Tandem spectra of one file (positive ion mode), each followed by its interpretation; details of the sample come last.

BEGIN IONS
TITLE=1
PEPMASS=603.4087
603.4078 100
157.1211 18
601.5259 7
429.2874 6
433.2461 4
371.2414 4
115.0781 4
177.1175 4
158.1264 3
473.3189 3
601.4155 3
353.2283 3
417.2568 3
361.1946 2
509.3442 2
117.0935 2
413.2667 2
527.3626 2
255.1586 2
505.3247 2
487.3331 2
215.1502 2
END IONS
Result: Ion formula probably C30H60NaO10+. A better scan would help confirm this. tR 10.6 min.

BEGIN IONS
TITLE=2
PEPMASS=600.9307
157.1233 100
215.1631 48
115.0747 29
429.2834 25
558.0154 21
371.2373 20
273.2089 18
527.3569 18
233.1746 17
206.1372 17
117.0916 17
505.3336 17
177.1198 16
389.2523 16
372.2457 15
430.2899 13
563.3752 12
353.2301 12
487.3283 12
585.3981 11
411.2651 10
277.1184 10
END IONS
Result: Small ions: 117.0916 C6H13O2+. No formula scored well. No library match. tR 10.7 min.

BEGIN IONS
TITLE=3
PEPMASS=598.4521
157.1225 100 C9H17O2+
215.1642 20 C12H23O3+
233.1743 17 C12H25O4+
371.2390 14
115.0776 14
117.0918 14 C6H13O2+
429.2773 13
158.1256 12
353.2278 8
175.1290 8
469.3123 8
487.3236 8
545.3629 8
295.1875 7
595.3580 7
411.2737 7
216.1665 6
585.3918 6
331.2451 6
527.3495 5
372.2378 4
177.1154 4
END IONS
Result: Ion formula probably C30H64NO10+. (p = 0.56). tR 10.7 min.

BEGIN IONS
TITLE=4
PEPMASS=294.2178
249.1594 100 C14H21N2O2+ (loss of C2H7N)
294.2189 57 precursor
221.1650 36 C13H21N2O+ (loss of C3H7NO)
125.0717 35 C6H9N2O+
137.0710 28 C7H9N2O+
247.1438 20
250.1599 17
193.1311 16
292.2023 16
248.1458 13
254.1408 12
162.0913 8 C10H12NO+
134.0952 8
165.1024 7 C9H13N2O+
238.1110 7
111.1225 6
194.0840 6
252.1526 6
138.0704 6
158.0619 5
166.1132 5
124.0762 5 C7H10NO+
END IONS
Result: Ion formula probably C16H28N3O2+. (p = 0.70). tR 10.8 min.

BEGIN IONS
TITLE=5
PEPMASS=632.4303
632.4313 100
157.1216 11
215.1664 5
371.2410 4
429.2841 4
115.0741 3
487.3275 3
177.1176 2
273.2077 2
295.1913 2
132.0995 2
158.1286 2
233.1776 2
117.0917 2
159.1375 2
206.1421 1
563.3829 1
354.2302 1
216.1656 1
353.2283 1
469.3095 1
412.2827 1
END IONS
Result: Small ions: 158.1286 C7H16N3O+, 117.0917 C6H13O2+. Formula candidates: C32H62N3O7S+ (95% of fragment height). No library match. tR 10.9 min.

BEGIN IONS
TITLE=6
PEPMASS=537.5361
282.2803 100 C18H36NO+
283.2840 22
281.2960 17 C18H37N2+
299.3043 9 C18H39N2O+
END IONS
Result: Tentatively N-[2-(hexadecanoylamino)ethyl]hexadecanamide, CCCCCCCCCCCCCCCC(=O)NCCNC(=O)CCCCCCCCCCCCCCC or a related isomer (C34H68N2O2, [M+H]+). Class: Fatty Acyls. (p = 0.68). tR 11.0 min.
Ranked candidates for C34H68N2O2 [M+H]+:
N-[2-(hexadecanoylamino)ethyl]hexadecanamide, CCCCCCCCCCCCCCCC(=O)NCCNC(=O)CCCCCCCCCCCCCCC 0.68
not listed 0.32

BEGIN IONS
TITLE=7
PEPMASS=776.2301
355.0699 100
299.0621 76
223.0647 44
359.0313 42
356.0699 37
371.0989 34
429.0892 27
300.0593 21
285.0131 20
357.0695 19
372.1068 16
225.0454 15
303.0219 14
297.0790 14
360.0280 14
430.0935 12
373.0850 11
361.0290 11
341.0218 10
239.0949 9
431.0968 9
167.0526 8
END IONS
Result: Reads as siloxane background ion. (p = 0.95). tR 11.1 min.

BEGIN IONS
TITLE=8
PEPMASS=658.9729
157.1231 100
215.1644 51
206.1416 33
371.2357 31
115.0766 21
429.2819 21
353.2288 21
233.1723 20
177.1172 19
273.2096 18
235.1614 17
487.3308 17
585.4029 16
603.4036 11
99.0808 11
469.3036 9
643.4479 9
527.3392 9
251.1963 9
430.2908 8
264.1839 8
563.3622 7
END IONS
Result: Small ions: 157.1231 C9H17O2+, 99.0808 C6H11O+. No formula scored well. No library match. tR 11.3 min.

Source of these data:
Source: Staphylococcus aureus
Acquired on: maXis
Preparation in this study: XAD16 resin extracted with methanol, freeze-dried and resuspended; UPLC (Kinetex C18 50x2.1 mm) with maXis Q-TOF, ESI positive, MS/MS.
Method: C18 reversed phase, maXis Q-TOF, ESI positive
Medium: BHI with XAD16
Strain: JE2
Treatment: monoculture
Material: culture XAD16 extract
Extract: methanol-water (4:1)
Setting: anaerobic
Study: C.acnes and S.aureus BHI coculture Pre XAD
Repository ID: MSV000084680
